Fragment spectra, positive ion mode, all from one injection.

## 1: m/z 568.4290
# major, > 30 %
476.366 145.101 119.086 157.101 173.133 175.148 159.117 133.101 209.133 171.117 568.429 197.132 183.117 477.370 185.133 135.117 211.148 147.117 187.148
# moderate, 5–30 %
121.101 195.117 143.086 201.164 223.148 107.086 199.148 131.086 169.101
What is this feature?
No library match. Formula: undetermined. Fragments with one fitting formula: 173.133 C13H17+, 159.117 C12H15+, 157.101 C12H13+, 145.101 C11H13+, 119.086 C9H11+. Retention time: 9.7 min.

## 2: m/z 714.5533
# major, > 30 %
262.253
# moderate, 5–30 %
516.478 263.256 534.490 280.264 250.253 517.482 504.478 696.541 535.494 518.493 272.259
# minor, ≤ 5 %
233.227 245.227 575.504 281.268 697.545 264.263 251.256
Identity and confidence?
Fragment formulas: 516.478 C34H62NO2+, 262.253 C18H32N+. A weak lead: HexCer 34:2;O3, C40H75NO9, [M+H]+. Retention time: 10.0 min.

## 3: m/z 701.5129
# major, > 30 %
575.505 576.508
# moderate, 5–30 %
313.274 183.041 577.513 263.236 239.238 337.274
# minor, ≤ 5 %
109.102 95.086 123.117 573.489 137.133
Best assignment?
Tentatively 1-palmitoyl-2-linoleoyl-glycero-3-phosphoethanol, CCCCCC=CCC=CCCCCCCCC(=O)OC(COC(=O)CCCCCCCCCCCCCCC)COP(=O)(O)OCC or a related isomer (C39H73O8P, [M+H]+). Retention time: 10.4 min.
Possible structures for C39H73O8P [M+H]+ (probability): 1-palmitoyl-2-linoleoyl-glycero-3-phosphoethanol, CCCCCC=CCC=CCCCCCCCC(=O)OC(COC(=O)CCCCCCCCCCCCCCC)COP(=O)(O)OCC 56% | CCCCCC=CCC=CCCCCCCCC(=O)OCC(COP(=O)(O)OCC)OC(=O)CCCCCCCCCCCCCCC 13% | CCCCCC=CCC=CCCCCCCCC(=O)OC(COC(=O)C(C)CCCCCCCCCCCCC)COP(=O)(O)OCC 3% | none of these 28%

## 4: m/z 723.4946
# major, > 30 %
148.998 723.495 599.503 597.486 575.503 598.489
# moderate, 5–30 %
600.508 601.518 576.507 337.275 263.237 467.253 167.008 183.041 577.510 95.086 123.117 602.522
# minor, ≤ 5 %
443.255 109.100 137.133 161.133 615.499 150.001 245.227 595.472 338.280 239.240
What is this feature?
Ion C39H73NaO8P+, likely [M+Na]+ of C39H73O8P; structure open. This scan alone may not settle the call. Retention time: 10.4 min.
Possible structures for C39H73O8P [M+Na]+ (probability): 1-palmitoyl-2-linoleoyl-glycero-3-phosphoethanol, CCCCCC=CCC=CCCCCCCCC(=O)OC(COC(=O)CCCCCCCCCCCCCCC)COP(=O)(O)OCC 22% | CCCCCC=CCC=CCCCCCCCC(=O)OCC(COP(=O)(O)OCC)OC(=O)CCCCCCCCCCCCCCC 7% | CCCCCCC=CCC=CCCCCCCCC(=O)OC(COC(=O)CCCCCCCCCCCCCC)COP(=O)(O)OCC 4% | CCCCCC=CCC=CCCCCCCCC(=O)OC(COC(=O)C(C)CCCCCCCCCCCCC)COP(=O)(O)OCC 4% | none of these 63%

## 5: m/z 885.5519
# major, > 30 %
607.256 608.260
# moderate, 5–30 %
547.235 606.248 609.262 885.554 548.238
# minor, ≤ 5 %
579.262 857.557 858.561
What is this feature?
Assigned ions: 607.256 C35H35N4O6+, 579.262 C34H35N4O5+, 547.235 C33H31N4O4+. Ion C55H73N4O6+, likely [M+H]+ of C55H72N4O6; structure open. Class: Tetrapyrroles and derivatives. Retention time: 10.5 min.
Possible structures for C55H72N4O6 [M+H]+ (probability): C=CC1=C(C)C2=NC1=CC1=NC(=C(CC)C1=CO)C=c1[nH]c3c(c1C)C(=O)C(C(=O)OC)C=3C1=NC(=C2)C(C)C1CCC(=O)OCC=C(C)CCCC(C)CCCC(C)CCCC(C)C 30% | C=CC1=C(C)C2=NC1=CC1=NC(=CC3=NC4=C(C5=NC(=C2)C(C)C5CCC(=O)OCC=C(C)CCCC(C)CCCC(C)CCCC(C)C)C(O)(C(=O)OC)C(=O)C4=C3C)C(CC)=C1C 7% | C=CC1=C2C=C3N=C(C=c4[nH]c5c(c4C)C(=O)C(C(=O)OC)C=5C4=NC(=CC(=N2)C1=CO)C(C)C4CCC(=O)OCC=C(C)CCCC(C)CCCC(C)CCCC(C)C)C(CC)=C3C 4% | none of these 59%

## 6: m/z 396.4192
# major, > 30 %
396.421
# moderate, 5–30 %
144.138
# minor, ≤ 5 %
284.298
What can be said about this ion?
Ion C26H54NO+, likely [M+H]+ of C26H53NO; structure open. This scan alone may not settle the call. Retention time: 10.9 min.
Possible structures for C26H53NO [M+H]+ (probability): N-hexadecyldecanamide, CCCCCCCCCCCCCCCCNC(=O)CCCCCCCCC 19% | N-octyloctadecanamide, CCCCCCCCCCCCCCCCCC(=O)NCCCCCCCC 16% | 16-methyl-N-octylheptadecanamide, CCCCCCCCNC(=O)CCCCCCCCCCCCCCC(C)C 9% | none of these 56%

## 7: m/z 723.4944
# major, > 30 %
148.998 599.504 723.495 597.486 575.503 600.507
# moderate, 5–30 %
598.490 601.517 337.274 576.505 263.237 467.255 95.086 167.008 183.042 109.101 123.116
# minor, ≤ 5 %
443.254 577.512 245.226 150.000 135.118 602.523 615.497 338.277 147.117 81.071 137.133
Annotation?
Ion C41H72O8P+, likely [M+H]+ of C41H71O8P; structure open. This scan alone may not settle the call. Retention time: 10.9 min.
Possible structures for C41H71O8P [M+H]+ (probability): CCC=CCC=CCC=CCCCCCCCC(=O)OC(COC(=O)CCCCCCCC=CCC=CCCCCC)COP(=O)(O)OCC 38% | none of these 62%

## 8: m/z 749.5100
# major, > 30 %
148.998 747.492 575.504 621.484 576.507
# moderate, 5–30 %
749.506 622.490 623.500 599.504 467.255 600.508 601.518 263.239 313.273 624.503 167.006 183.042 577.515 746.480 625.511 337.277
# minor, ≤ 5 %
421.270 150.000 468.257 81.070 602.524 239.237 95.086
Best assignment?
Main product ions: 337.277 C21H37O3+, 313.273 C19H37O3+, 263.239 C18H31O+, 148.998 C2H7NaO4P+. Ion C41H75NaO8P+, likely [M+Na]+ of C41H75O8P; structure open. Class: Glycerophospholipids. Retention time: 10.9 min.
Possible structures for C41H75O8P [M+Na]+ (probability): CCCCCC=CCC=CCCCCCCCC(=O)OC(COC(=O)CCCCCCCC=CCCCCCCCC)COP(=O)(O)OCC 30% | CCC=CCC=CCC=CCCCCCCCCCC(=O)OC(COC(=O)CCCCCCCCCCCCCCC)COP(=O)(O)OCC 8% | CCCC=CCC=CCCCCCCCC(=O)OC(COC(=O)CCCCCCCCCC=CCCCCCCCC)COP(=O)(O)OCC 4% | none of these 58%

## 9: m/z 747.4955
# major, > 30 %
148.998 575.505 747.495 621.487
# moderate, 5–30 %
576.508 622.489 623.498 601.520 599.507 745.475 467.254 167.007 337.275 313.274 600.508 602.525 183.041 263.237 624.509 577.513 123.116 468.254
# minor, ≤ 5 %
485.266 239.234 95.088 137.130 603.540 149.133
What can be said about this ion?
Main product ions: 623.498 C39H68NaO4+, 599.507 C39H67O4+, 148.998 C2H7NaO4P+. Tentatively CCCCCC=CCC=CCCCCCCCC(=O)OCC(COP(=O)(O)OCC)OC(=O)CCCCCCCC=CCC=CCCCCC or a related isomer (C41H73O8P, [M+Na]+). Retention time: 11.0 min.
Possible structures for C41H73O8P [M+Na]+ (probability): CCCCCC=CCC=CCCCCCCCC(=O)OCC(COP(=O)(O)OCC)OC(=O)CCCCCCCC=CCC=CCCCCC 26% | none of these 74%

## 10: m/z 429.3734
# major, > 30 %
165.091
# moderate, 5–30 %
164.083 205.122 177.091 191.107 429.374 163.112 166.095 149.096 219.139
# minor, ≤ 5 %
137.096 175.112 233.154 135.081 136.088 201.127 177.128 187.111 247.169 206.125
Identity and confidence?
Ion C29H49O2+, likely [M+H]+ of C29H48O2; structure open. Class: Prenol lipids. Retention time: 11.1 min.
Possible structures for C29H48O2 [M+H]+ (probability): C=C(C)CCCC(C)CCCC(C)CCCC1(C)CCc2c(C)c(O)c(C)c(C)c2O1 30% | C=C(C)C(CCC(C)CCCC(C)C)CCC1(C)CCc2c(C)c(O)c(C)c(C)c2O1 3% | none of these 67%

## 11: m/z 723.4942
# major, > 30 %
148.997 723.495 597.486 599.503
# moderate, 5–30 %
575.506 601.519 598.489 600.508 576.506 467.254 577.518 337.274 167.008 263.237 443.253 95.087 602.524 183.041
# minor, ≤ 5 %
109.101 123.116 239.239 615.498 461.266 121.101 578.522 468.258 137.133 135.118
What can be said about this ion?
Tentatively CCCCCC=CCC=CCCCCCCCC(=O)OCC(COP(=O)(O)OCC)OC(=O)CCCCCCCCCCCCCCC or a related isomer (C39H73O8P, [M+Na]+). Class: Glycerophospholipids. This ion alone may not settle the call. Retention time: 11.4 min.

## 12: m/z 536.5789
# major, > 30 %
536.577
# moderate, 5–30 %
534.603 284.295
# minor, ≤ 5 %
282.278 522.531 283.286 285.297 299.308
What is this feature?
Tentative composition C36H74NO+. This scan alone may not settle the call. Retention time: 11.7 min.

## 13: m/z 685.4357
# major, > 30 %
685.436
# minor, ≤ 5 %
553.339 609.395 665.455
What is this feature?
Tentative composition C42H63NaO4P+. This ion alone may not settle the call. Retention time: 11.8 min.

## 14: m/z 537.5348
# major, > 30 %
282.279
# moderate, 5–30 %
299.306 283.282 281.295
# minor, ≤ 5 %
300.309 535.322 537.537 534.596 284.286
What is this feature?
Tentatively N-[2-(hexadecanoylamino)ethyl]hexadecanamide, CCCCCCCCCCCCCCCC(=O)NCCNC(=O)CCCCCCCCCCCCCCC or a related isomer (C34H68N2O2, [M+H]+). Class: Fatty Acyls. Retention time: 11.9 min.
Possible structures for C34H68N2O2 [M+H]+ (probability): N-[2-(hexadecanoylamino)ethyl]hexadecanamide, CCCCCCCCCCCCCCCC(=O)NCCNC(=O)CCCCCCCCCCCCCCC 68% | none of these 32%

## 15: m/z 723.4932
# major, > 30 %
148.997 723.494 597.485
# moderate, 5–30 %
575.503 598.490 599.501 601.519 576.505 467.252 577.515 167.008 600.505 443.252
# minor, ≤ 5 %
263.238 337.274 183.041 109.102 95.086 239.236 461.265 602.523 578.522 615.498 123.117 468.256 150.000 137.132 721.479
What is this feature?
Tentatively CCCCCC=CCC=CCCCCCCCC(=O)OCC(COP(=O)(O)OCC)OC(=O)CCCCCCCCCCCCCCC or a related isomer (C39H73O8P, [M+Na]+). Class: Glycerophospholipids. Retention time: 12.0 min.
Possible structures for C39H73O8P [M+Na]+ (probability): 1-palmitoyl-2-linoleoyl-glycero-3-phosphoethanol, CCCCCC=CCC=CCCCCCCCC(=O)OC(COC(=O)CCCCCCCCCCCCCCC)COP(=O)(O)OCC 30% | CCCCCC=CCC=CCCCCCCCC(=O)OCC(COP(=O)(O)OCC)OC(=O)CCCCCCCCCCCCCCC 20% | CCCCCC=CCC=CCCCCCCCC(=O)OC(COC(=O)C(C)CCCCCCCCCCCCC)COP(=O)(O)OCC 4% | none of these 46%

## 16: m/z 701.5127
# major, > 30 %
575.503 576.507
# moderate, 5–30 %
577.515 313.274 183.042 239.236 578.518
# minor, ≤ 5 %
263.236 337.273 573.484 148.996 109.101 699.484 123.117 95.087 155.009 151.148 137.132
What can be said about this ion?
Tentatively 1-palmitoyl-2-linoleoyl-glycero-3-phosphoethanol, CCCCCC=CCC=CCCCCCCCC(=O)OC(COC(=O)CCCCCCCCCCCCCCC)COP(=O)(O)OCC or a related isomer (C39H73O8P, [M+H]+). Class: Glycerophospholipids. Retention time: 12.0 min.
Possible structures for C39H73O8P [M+H]+ (probability): 1-palmitoyl-2-linoleoyl-glycero-3-phosphoethanol, CCCCCC=CCC=CCCCCCCCC(=O)OC(COC(=O)CCCCCCCCCCCCCCC)COP(=O)(O)OCC 56% | CCCCCC=CCC=CCCCCCCCC(=O)OCC(COP(=O)(O)OCC)OC(=O)CCCCCCCCCCCCCCC 13% | CCCCCC=CCC=CCCCCCCCC(=O)OC(COC(=O)C(C)CCCCCCCCCCCCC)COP(=O)(O)OCC 3% | none of these 28%

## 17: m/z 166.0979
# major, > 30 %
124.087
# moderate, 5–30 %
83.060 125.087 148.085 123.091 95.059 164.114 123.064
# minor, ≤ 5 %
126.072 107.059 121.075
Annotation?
Ion C8H12N3O+, likely [M+H]+ of C8H11N3O; structure open. This scan alone may not settle the call. Retention time: 13.1 min.

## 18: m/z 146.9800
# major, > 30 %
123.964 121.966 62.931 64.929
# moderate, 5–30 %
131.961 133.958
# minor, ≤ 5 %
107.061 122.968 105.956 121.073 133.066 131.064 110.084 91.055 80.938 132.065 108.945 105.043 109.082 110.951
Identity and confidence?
Likely inorganic or metal-containing ion. Retention time: 13.2 min.

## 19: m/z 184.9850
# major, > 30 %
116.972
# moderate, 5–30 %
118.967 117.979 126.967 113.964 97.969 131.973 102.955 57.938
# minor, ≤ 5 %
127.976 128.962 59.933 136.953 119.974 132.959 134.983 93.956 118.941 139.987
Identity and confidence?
Likely inorganic or metal-containing ion. Retention time: 13.2 min.

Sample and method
Source given for the study: food metagenome
MS platform: maXis
Preparation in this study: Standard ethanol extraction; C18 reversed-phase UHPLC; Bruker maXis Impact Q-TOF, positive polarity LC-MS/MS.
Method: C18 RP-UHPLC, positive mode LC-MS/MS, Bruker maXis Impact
Material: small red bell pepper with peel
Extract: ethanol
Dataset: GFOP - Food - Plate2 fruit vegetable
Accession: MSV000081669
